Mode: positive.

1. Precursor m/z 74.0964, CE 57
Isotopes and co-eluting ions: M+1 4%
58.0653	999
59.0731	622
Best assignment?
Ion formula C4H12N+; adduct and structure open. Possibly formed in the source. Observed at 5.6 min.
Peak formulas, by exact mass: 58.0653 C3H8N+ (loss of CH4)

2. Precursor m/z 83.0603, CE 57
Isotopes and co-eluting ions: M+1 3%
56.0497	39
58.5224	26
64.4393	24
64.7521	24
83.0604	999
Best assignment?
Ion formula C4H7N2+; adduct and structure open. This scan alone may not settle the call. Observed at 5.7 min.

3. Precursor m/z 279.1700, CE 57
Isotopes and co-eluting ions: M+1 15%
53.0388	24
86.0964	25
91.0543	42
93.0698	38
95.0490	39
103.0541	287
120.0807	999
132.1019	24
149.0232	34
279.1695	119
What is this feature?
[M+H]+ of C15H22N2O3; a weak lead is 2-[[(2S)-2-amino-3-phenylpropanoyl]amino]hexanoic acid, CCCCC(NC(=O)C(N)Cc1ccccc1)C(=O)O or something close to it. Observed at 5.7 min.
Peak formulas, by exact mass: 279.1695 C15H23N2O3+ precursor; 120.0807 C8H10N+ (loss of C7H13NO3); 103.0541 C8H7+ (loss of C7H16N2O3); 91.0543 C7H7+ (loss of C8H16N2O3)

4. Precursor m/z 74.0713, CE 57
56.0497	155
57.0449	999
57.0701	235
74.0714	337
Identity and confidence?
Likely formula C2H7N3 ([M+H]+, ion C2H8N3+). The spectrum may be mixed. Observed at 5.6 min.
Peak formulas, by exact mass: 74.0714 C2H8N3+ precursor; 57.0449 C2H5N2+ (loss of NH3)

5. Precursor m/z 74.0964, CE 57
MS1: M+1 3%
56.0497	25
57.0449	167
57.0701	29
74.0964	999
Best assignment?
Ion formula C4H12N+; adduct and structure open. Possibly formed in the source. Observed at 5.7 min.

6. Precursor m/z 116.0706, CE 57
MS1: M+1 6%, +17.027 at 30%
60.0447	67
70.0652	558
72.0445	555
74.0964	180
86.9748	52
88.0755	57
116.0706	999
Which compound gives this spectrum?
Likely Proline, O=C(O)C1CCCN1 (C5H9NO2, [M+H]+). Class: Carboxylic acids and derivatives. Observed at 5.6 min.
Peak formulas, by exact mass: 116.0706 C5H10NO2+ precursor; 88.0755 C4H10NO+ (loss of CO); 72.0445 C3H6NO+ (loss of C2H4O); 70.0652 C4H8N+ pyrrolinium (proline/pyrrolidine immonium); 60.0447 C2H6NO+ (loss of C3H4O)
Structure candidates for C5H9NO2 [M+H]+, most likely first: Proline, O=C(O)C1CCCN1 (0.75); not listed (0.25)

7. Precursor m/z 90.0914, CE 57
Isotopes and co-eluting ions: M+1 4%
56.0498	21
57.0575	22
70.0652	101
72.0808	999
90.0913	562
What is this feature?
Likely Dimethylethanolamine, CN(C)CCO (C4H11NO, [M+H]+). Observed at 5.7 min.
Peak formulas, by exact mass: 90.0913 C4H12NO+ precursor; 72.0808 C4H10N+ (loss of H2O)
Structure candidates for C4H11NO [M+H]+, most likely first: Dimethylethanolamine, CN(C)CCO (0.77); not listed (0.23)

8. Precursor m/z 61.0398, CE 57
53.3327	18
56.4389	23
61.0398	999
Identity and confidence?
Tentative composition CH5N2O+. Possibly formed in the source. Observed at 5.7 min.

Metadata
Organism: Homo sapiens; Rickettsia parkeri
MS platform: Thermo Q Exactive HF hybrid Orbitrap
Strain: A549
Treatment: Rickettsia parkeri infection
Time: 4 days
Material: A549 cells
This injection: genotype: Rickettsia parkeri & human
Study: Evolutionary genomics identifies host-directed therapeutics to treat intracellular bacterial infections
